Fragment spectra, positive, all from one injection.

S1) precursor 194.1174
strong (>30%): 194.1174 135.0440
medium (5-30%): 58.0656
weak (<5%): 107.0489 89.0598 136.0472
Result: C11H16NO2+; most likely C11H16NO2 as [M]+. No structure assigned. RT = 504 s.
Chance of each structure for C11H16NO2 [M]+: (4-carboxyphenyl)methyl-trimethylazanium, C[N+](C)(C)Cc1ccc(C(=O)O)cc1 (56%) | (3-carboxyphenyl)methyl-trimethylazanium, C[N+](C)(C)Cc1cccc(C(=O)O)c1 (6%) | not listed (38%)
Peak assignments: 58.0656 C3H8N+ loss of C8H8O2 | 107.0489 C7H7O+ loss of C4H9NO | 135.0440 C8H7O2+ loss of C3H9N | 194.1174 C11H16NO2+ (precursor)

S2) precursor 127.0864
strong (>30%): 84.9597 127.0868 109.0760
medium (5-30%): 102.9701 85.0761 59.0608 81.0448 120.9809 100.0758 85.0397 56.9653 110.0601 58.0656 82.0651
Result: C6H11N2O+; most likely C6H10N2O as [M+H]+. No structure assigned. RT = 505 s

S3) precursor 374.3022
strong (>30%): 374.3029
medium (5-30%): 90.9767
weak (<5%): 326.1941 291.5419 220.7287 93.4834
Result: Tentative composition C22H41NNaO2+. This ion alone may not settle the call. RT = 507 s

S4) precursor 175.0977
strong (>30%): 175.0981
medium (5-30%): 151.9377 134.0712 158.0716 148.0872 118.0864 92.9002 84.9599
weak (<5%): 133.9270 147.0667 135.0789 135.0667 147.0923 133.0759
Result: Ion formula C9H11N4+; adduct and structure open. This scan alone may not settle the call. RT = 507 s

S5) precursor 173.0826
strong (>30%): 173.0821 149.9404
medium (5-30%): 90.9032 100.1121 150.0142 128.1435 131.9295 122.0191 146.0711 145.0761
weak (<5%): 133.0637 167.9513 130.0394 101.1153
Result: Mass differences fit HCN to 146.0711. By mass alone: 146.0711 C8H8N3+, 145.0761 C9H9N2+, 130.0394 C7H4N3+. Formula: undetermined. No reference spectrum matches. RT = 508 s

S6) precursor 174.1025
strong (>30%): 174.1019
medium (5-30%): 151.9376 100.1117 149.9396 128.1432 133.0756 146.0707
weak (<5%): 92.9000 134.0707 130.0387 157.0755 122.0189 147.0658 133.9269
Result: Tentative composition C10H12N3+. The call may need more than this one scan. RT = 508 s

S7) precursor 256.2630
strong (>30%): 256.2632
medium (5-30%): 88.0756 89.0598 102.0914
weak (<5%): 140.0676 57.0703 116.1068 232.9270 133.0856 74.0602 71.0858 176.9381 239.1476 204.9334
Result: Tentative composition C16H34NO+. RT = 508 s.
Chance of each structure for C16H33NO [M+H]+: Palmitamide, CCCCCCCCCCCCCCCC(N)=O (30%) | not listed (70%)
Peak assignments: 57.0703 C4H9+ loss of C12H25NO | 71.0858 C5H11+ loss of C11H23NO | 74.0602 C3H8NO+ loss of C13H26 | 88.0756 C4H10NO+ loss of C12H24 | 102.0914 C5H12NO+ loss of C11H22 | 116.1068 C6H14NO+ loss of C10H20 | 256.2632 C16H34NO+ (precursor)

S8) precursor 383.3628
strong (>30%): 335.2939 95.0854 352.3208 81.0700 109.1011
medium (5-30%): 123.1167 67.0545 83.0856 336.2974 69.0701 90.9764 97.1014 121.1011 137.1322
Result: Tentative composition C23H47N2O2+. This ion alone may not settle the call. RT = 509 s.
Peak assignments: 67.0545 C5H7+ | 69.0701 C5H9+ | 81.0700 C6H9+ | 83.0856 C6H11+ | 95.0854 C7H11+ | 97.1014 C7H13+ | 109.1011 C8H13+ | 121.1011 C9H13+ | 123.1167 C9H15+ | 137.1322 C10H17+ | 352.3208 C22H42NO2+ loss of CH5N

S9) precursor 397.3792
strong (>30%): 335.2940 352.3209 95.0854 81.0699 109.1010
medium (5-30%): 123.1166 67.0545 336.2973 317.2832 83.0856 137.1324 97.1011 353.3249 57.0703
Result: Mass differences fit C2H7N to 352.3209. By mass alone: 137.1324 C10H17+, 123.1166 C9H15+, 109.1010 C8H13+, 97.1011 C7H13+, 95.0854 C7H11+, 83.0856 C6H11+, 81.0699 C6H9+, 67.0545 C5H7+, 57.0703 C4H9+. Tentative formulas, best first: C24H49N2O2+ (score 0.13, explains 70%). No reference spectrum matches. RT = 509 s

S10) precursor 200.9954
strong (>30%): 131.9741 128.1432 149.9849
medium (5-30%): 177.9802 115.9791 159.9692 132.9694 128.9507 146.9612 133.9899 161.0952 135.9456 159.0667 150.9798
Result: Reads as inorganic or metal-containing ion. RT = 509 s

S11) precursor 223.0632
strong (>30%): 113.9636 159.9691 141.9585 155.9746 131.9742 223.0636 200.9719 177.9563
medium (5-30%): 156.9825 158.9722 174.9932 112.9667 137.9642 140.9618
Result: Reads as inorganic or metal-containing ion. RT = 511 s

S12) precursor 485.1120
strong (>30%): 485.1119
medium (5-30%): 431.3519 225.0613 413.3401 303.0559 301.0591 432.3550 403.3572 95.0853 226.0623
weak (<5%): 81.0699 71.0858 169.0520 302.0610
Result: Ion formula C23H21F3N2NaO3S+; adduct and structure open. This ion alone may not settle the call. RT = 511 s.
Peak assignments: 71.0858 C5H11+ | 81.0699 C6H9+ | 95.0853 C7H11+ | 169.0520 C11H7NO+• | 225.0613 C9H9F3N2Na+ | 485.1119 C23H21F3N2NaO3S+ (precursor)

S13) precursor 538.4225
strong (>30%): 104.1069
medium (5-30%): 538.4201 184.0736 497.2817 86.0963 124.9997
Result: C28H61NO6P+; most likely C28H60NO6P as [M+H]+. No structure assigned. RT = 511 s.
Peak assignments: 86.0963 C5H12N+ | 104.1069 C5H14NO+ | 124.9997 C2H6O4P+ | 184.0736 C5H15NO4P+ | 538.4201 C28H61NO6P+ (precursor)

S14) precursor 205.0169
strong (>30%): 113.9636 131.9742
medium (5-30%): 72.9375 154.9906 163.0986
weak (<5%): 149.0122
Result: Reads as inorganic or metal-containing ion. RT = 512 s

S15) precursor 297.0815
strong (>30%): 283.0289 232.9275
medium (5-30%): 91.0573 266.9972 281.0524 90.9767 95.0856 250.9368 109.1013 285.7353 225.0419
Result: Reads as metal adduct ion. This scan alone may not settle the call. RT = 513 s

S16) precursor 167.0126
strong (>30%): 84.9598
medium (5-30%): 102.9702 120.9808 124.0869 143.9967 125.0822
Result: Reads as inorganic or metal-containing ion. RT = 513 s

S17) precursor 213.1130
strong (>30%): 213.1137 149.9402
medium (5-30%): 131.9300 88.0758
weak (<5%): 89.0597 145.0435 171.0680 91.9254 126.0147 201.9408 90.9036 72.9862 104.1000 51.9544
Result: Reads as inorganic or metal-containing ion. This scan alone may not settle the call. RT = 515 s

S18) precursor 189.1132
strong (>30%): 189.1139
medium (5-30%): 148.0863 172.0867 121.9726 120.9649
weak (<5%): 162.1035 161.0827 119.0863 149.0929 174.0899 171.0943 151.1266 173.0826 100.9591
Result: Tentative composition C10H13N4+. RT = 516 s.
Peak assignments: 148.0863 C8H10N3+ loss of C2H3N | 161.0827 C8H9N4+ loss of C2H4 | 162.1035 C9H12N3+ loss of HCN | 172.0867 C10H10N3+ loss of NH3 | 173.0826 C9H9N4+ loss of CH4 | 189.1139 C10H13N4+ (precursor)

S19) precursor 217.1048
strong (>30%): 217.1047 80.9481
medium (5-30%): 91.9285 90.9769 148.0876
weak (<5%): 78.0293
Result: Reads as inorganic or metal-containing ion. This scan alone may not settle the call. RT = 516 s

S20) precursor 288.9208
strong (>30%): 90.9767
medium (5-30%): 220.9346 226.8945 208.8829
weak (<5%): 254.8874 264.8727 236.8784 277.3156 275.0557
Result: Reads as inorganic or metal-containing ion. RT = 516 s

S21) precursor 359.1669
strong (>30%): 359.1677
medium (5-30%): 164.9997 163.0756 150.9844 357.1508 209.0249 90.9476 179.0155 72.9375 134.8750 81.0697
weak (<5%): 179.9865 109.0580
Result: Reads as iron adduct ion (FeC17H34NOCl+). This scan alone may not settle the call. RT = 522 s

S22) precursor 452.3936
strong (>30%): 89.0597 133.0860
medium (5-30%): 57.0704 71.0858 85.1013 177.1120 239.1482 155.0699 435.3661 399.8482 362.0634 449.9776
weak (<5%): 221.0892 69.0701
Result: [M+NH4]+ of C24H50O6; a weak lead is CCCCCCCCCCCCCCOCCOCCOCCOCCOCCO or something close to it. Likely class: Organooxygen compounds. RT = 523 s.
Chance of each structure for C24H50O6 [M+NH4]+: CCCCCCCCCCCCCCOCCOCCOCCOCCOCCO (53%) | not listed (47%)
Peak assignments: 57.0704 C4H9+ | 71.0858 C5H11+ | 85.1013 C6H13+ | 155.0699 C8H11O3+ | 239.1482 C10H23O6+

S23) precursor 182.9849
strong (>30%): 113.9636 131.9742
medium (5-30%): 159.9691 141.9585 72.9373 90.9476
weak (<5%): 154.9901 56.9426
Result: Reads as inorganic or metal-containing ion. RT = 525 s

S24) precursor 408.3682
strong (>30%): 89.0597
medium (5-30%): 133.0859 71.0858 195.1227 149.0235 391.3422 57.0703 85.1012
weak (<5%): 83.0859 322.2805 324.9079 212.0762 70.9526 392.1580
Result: [M+NH4]+ of C22H46O5; a weak lead is 2-[2-[2-(2-tetradecoxyethoxy)ethoxy]ethoxy]ethanol, CCCCCCCCCCCCCCOCCOCCOCCOCCO or something close to it. RT = 525 s.
Chance of each structure for C22H46O5 [M+NH4]+: 2-[2-[2-(2-tetradecoxyethoxy)ethoxy]ethoxy]ethanol, CCCCCCCCCCCCCCOCCOCCOCCOCCO (65%) | not listed (35%)
Peak assignments: 57.0703 C4H9+ | 71.0858 C5H11+ | 83.0859 C6H11+ | 85.1012 C6H13+ | 195.1227 C8H19O5+ | 391.3422 C22H47O5+ loss of NH3

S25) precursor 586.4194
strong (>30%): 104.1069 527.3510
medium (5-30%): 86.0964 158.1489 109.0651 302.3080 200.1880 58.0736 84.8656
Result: Probably LPC O-22:1, C30H62NO6P, as [M+Na]+. This ion alone may not settle the call. RT = 525 s.
Peak assignments: 86.0964 C5H12N+ | 104.1069 C5H14NO+ | 109.0651 C7H9O+

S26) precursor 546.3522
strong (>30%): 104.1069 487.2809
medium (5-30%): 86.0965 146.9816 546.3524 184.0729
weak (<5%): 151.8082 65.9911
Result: Tentatively the lipid LPC 18:0 (C26H54NO7P, [M+Na]+). RT = 526 s.
Peak assignments: 86.0965 C5H12N+ | 104.1069 C5H14NO+ | 146.9816 C2H5NaO4P+ | 487.2809 C23H45NaO7P+ loss of C3H9N | 546.3524 C26H54NNaO7P+ (precursor)

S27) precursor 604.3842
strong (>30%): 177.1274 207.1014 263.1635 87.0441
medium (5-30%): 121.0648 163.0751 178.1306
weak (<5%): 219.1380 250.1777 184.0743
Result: [M+NH4]+ of C34H50O8, probably Cc1cc(CCC(=O)OCCOCCOCCOC(=O)CCc2cc(C)c(O)c(C(C)(C)C)c2)cc(C(C)(C)C)c1O. RT = 526 s.
Chance of each structure for C34H50O8 [M+NH4]+: Cc1cc(CCC(=O)OCCOCCOCCOC(=O)CCc2cc(C)c(O)c(C(C)(C)C)c2)cc(C(C)(C)C)c1O (85%) | not listed (15%)
Peak assignments: 87.0441 C4H7O2+ | 121.0648 C8H9O+ | 163.0751 C10H11O2+ | 177.1274 C12H17O+ | 207.1014 C12H15O3+ | 219.1380 C14H19O2+ | 263.1635 C16H23O3+

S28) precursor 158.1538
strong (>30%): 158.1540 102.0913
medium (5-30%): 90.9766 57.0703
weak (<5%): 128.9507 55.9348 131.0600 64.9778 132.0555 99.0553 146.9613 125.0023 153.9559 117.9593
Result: C9H20NO+; most likely C9H19NO as [M+H]+. No structure assigned. RT = 526 s.
Chance of each structure for C9H19NO [M+H]+: 3-methyl-N-(2-methylpropyl)butanamide, CC(C)CNC(=O)CC(C)C (6%) | N-(2-methylpropyl)pentanamide, CCCCC(=O)NCC(C)C (6%) | N,N-dibutylformamide, CCCCN(C=O)CCCC (5%) | not listed (83%)
Peak assignments: 57.0703 C4H9+ loss of C5H11NO | 102.0913 C5H12NO+ loss of C4H8 | 158.1540 C9H20NO+ (precursor)

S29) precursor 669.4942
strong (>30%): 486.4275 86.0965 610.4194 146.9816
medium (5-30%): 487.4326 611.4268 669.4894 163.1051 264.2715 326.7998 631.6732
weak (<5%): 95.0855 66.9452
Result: Tentative composition C35H71N2NaO6P+. RT = 527 s.
Peak assignments: 86.0965 C5H12N+ | 95.0855 C7H11+ | 146.9816 C2H5NaO4P+ | 486.4275 C30H57NNaO2+ loss of C5H14NO4P | 610.4194 C32H62NNaO6P+ loss of C3H9N | 669.4894 C35H71N2NaO6P+ (precursor)

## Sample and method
Organism: Homo sapiens
MS platform: Q Exactive
Material: serum (NIST SRM 1950)
Method: Kinetex 2.6 um C18
Extract: 80% ethanol
Dose: dilution factor 1
Study: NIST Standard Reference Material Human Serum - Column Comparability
